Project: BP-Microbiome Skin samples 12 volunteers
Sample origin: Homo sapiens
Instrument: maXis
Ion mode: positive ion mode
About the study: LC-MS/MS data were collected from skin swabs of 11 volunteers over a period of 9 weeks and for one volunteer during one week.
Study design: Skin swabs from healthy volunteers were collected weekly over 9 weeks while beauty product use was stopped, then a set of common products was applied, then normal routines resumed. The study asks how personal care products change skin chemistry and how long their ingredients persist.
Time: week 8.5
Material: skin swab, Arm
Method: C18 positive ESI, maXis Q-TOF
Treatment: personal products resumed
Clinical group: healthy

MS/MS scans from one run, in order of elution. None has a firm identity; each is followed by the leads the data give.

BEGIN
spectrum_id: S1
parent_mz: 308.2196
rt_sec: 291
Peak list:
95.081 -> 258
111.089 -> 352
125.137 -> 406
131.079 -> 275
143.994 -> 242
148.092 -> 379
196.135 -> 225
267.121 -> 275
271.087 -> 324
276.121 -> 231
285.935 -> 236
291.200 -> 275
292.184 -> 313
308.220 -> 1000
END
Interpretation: Tentative composition C18H30NO3+. This scan alone may not settle the call. Much of the strong signal is not assigned to this ion.

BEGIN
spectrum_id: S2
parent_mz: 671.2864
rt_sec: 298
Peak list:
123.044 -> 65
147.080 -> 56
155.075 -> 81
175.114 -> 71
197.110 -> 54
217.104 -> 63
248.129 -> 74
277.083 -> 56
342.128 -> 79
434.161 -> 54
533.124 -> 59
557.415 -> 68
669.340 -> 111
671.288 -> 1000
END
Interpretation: Ion formula C30H48NaO15+; adduct and structure open. This ion alone may not settle the call.

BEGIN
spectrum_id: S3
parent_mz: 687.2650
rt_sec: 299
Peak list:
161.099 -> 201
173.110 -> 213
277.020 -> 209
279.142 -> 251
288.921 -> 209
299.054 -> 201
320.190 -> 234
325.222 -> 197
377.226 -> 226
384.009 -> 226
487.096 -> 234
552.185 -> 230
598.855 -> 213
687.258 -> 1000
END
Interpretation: Tentative composition C30H48KO15+. This ion alone may not settle the call. Confidence 0.58.

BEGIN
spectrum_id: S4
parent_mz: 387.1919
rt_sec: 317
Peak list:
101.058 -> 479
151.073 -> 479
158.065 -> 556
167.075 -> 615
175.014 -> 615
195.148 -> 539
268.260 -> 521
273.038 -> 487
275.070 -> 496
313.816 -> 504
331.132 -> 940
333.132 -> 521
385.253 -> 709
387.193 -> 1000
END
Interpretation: Tentative composition C21H27N2O5+. This scan alone may not settle the call. Much of the strong signal is not assigned to this ion.

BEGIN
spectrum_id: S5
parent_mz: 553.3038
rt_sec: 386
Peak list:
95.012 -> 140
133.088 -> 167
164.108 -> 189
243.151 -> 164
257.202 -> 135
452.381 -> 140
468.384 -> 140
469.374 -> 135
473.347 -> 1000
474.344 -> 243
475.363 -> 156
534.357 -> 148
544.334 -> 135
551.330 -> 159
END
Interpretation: Losses from the precursor: SO3 to 473.347. Tentative composition C24H50NaO10S+. This ion alone may not settle the call. Much of the strong signal is not assigned to this ion.

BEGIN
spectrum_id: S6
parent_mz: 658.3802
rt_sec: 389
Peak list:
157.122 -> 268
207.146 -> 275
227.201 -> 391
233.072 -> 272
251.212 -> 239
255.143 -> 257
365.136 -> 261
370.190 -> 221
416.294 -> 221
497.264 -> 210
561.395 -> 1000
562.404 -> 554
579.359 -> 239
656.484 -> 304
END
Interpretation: Tentative composition C28H61NNaO12S+. This ion alone may not settle the call. Confidence 0.84.

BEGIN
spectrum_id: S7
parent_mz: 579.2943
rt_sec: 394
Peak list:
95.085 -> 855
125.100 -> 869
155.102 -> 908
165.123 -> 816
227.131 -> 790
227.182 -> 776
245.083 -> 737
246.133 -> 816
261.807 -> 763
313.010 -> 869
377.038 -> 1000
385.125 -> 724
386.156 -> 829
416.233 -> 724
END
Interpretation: Ion formula C32H44NaO8+; adduct and structure open. This ion alone may not settle the call. Much of the strong signal is not assigned to this ion.

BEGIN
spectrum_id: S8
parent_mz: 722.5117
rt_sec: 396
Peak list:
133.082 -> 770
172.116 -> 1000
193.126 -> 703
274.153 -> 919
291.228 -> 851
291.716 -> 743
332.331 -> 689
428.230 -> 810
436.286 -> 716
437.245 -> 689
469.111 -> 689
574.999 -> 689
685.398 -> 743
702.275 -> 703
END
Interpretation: Tentative composition C37H72NO12+. This scan alone may not settle the call. Much of the strong signal is not assigned to this ion.

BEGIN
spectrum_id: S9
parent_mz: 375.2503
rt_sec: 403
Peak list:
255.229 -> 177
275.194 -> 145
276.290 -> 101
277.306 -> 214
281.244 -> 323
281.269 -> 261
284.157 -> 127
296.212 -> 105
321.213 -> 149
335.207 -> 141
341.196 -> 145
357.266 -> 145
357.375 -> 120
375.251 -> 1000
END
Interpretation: Ion formula C21H36NaO4+; adduct and structure open. This ion alone may not settle the call.

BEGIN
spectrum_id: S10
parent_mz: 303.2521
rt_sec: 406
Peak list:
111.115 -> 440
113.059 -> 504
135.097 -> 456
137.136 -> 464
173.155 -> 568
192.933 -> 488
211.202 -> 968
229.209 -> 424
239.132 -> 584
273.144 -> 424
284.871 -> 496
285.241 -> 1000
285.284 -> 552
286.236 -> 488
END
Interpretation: Losses from the precursor: H2O to 285.241. Probably MG 14:0, C17H34O4, as [M+H]+. Much of the strong signal is not assigned to this ion.

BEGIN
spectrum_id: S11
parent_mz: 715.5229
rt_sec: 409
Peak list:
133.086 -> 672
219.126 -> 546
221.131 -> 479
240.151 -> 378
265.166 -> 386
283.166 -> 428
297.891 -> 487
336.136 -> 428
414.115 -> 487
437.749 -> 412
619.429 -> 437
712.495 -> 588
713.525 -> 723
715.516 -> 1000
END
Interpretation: Tentative composition C36H75O13+. This scan alone may not settle the call. Much of the strong signal is not assigned to this ion.

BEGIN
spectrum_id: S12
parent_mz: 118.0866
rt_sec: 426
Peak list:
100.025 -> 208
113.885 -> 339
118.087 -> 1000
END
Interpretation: Tentative composition C5H12NO2+. This scan alone may not settle the call.

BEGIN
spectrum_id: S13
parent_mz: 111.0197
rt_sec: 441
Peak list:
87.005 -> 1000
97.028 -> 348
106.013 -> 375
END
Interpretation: Tentative composition C2H8O3P+. This scan alone may not settle the call. Much of the strong signal is not assigned to this ion.

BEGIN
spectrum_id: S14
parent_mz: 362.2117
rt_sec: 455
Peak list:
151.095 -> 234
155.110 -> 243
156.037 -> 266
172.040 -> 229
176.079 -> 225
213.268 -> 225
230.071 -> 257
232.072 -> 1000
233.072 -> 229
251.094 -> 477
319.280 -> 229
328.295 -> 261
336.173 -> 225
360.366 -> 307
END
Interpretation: Tentative composition C24H28NO2+. Much of the strong signal is not assigned to this ion.

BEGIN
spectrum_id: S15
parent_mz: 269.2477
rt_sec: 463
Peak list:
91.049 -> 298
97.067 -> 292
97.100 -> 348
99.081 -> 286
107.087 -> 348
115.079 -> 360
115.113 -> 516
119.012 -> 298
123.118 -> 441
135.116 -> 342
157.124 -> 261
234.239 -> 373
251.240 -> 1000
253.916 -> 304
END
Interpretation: Likely formula C17H32O2 ([M+H]+, ion C17H33O2+). Much of the strong signal is not assigned to this ion.

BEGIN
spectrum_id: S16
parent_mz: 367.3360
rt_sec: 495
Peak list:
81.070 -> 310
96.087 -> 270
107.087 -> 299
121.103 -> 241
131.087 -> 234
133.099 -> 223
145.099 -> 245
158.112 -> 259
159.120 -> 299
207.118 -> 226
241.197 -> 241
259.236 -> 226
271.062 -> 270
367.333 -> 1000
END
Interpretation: Tentative composition C27H43+. Much of the strong signal is not assigned to this ion.

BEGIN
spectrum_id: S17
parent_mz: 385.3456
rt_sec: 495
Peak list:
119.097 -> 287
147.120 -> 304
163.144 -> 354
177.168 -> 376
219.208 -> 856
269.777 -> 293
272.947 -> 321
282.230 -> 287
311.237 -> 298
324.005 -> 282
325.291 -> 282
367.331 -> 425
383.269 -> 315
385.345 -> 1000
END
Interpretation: Tentative composition C27H45O+. Much of the strong signal is not assigned to this ion.

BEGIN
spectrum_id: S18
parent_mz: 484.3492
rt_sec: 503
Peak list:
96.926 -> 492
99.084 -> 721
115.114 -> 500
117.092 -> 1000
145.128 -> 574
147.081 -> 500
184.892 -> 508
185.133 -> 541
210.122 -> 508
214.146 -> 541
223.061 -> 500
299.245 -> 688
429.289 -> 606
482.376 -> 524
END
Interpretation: Tentative composition C23H50NO9+. This scan alone may not settle the call. Much of the strong signal is not assigned to this ion.

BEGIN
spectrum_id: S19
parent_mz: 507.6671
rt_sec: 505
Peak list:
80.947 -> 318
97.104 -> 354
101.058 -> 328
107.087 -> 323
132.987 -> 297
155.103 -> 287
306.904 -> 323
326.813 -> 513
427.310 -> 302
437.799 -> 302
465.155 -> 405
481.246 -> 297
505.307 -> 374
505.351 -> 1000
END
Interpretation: Low-mass fragments fit 107.087 C8H11+. No formula scored well. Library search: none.

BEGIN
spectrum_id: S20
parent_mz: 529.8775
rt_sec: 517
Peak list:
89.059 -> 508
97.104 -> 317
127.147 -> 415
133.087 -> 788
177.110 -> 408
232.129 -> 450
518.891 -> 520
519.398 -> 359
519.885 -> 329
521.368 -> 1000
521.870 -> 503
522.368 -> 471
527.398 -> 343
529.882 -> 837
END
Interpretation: Low-mass fragments fit 127.147 C9H19+, 89.059 C4H9O2+. No formula scored well. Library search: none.

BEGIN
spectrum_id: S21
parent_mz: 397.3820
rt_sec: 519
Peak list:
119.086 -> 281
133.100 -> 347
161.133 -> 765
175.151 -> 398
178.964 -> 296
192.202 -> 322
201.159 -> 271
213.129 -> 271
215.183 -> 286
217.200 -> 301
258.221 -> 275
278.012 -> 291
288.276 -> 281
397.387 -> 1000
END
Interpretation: Low-mass fragments fit 161.133 C12H17+, 119.086 C9H11+. No formula scored well. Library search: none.

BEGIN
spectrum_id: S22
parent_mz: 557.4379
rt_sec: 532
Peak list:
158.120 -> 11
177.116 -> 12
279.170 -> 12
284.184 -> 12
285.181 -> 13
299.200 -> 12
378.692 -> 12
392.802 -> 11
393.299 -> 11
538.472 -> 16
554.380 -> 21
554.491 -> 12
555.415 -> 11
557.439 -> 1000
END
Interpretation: Tentative composition C30H62NaO7+. This ion alone may not settle the call.

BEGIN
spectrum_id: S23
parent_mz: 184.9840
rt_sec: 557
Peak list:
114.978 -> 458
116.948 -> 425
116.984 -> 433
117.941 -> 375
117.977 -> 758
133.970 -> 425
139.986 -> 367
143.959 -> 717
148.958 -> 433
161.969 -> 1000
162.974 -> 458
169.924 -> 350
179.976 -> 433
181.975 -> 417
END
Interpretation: Likely inorganic or metal-containing ion. This scan alone may not settle the call. Confidence 0.75.

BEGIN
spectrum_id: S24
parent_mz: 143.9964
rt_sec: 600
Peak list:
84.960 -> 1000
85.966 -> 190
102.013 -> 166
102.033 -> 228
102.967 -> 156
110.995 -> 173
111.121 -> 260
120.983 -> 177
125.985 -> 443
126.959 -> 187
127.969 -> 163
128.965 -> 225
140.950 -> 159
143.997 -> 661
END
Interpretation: Likely inorganic or metal-containing ion. This scan alone may not settle the call. Confidence 0.76.
